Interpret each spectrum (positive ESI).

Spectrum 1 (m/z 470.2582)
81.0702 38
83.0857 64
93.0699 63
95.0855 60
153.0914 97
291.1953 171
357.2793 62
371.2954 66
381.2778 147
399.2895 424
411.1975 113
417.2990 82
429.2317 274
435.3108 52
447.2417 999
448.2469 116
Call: Low-mass fragments fit 95.0855 C7H11+, 93.0699 C7H9+, 83.0857 C6H11+. No confident formula. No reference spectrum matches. Eluted at 5.3 min.

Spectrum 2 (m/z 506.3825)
81.0703 184 C6H9+
86.0966 871 C5H12N+
95.0854 202 C7H11+
107.0856 119 C8H11+
114.0550 91 C5H8NO2+
119.0856 80 C9H11+
121.1010 114 C9H13+
132.0654 494 C5H10NO3+
132.1018 999 C6H14NO2+
147.1172 113 C11H15+
161.1325 213 C12H17+
175.1479 206 C13H19+
187.1493 80
201.1643 122 C15H21+
321.2569 293
339.2688 431
470.3642 746 C30H48NO3+ (loss of 2 H2O)
488.3757 100 C30H50NO4+ (loss of H2O)
Call: Tentatively leucinodeoxycholic acid, CC(C)CC(NC(=O)CCC(C)C1CCC2C3CCC4CC(O)CCC4(C)C3CC(O)C12C)C(=O)O or a related isomer (C30H51NO5, [M+H]+). Likely class: Steroids and steroid derivatives. Eluted at 5.3 min.
Structure candidates for C30H51NO5 [M+H]+, most likely first: leucinodeoxycholic acid, CC(C)CC(NC(=O)CCC(C)C1CCC2C3CCC4CC(O)CCC4(C)C3CC(O)C12C)C(=O)O 0.30 | Ile-DCA, CCC(C)C(NC(=O)CCC(C)C1CCC2C3CCC4CC(O)CCC4(C)C3CC(O)C12C)C(=O)O 0.11 | Leucine conjugated chenodeoxycholic acid, CC(C)CC(NC(=O)CCC(C)C1CCC2C3C(O)CC4CC(O)CCC4(C)C3CCC12C)C(=O)O 0.03 | something else 0.56

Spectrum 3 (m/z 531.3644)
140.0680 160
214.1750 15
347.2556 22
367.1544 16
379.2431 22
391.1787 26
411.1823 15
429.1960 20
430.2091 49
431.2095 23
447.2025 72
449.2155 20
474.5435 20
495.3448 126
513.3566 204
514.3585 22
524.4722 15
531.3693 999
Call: The ion is C30H52NaO6+. A better scan would help confirm this. Eluted at 5.3 min.

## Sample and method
Species: Rattus norvegicus
Acquired on: maXis
Sample: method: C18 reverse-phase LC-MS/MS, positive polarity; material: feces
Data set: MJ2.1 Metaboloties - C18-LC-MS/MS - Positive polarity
Tags: MJ2.1 metabolites
MassIVE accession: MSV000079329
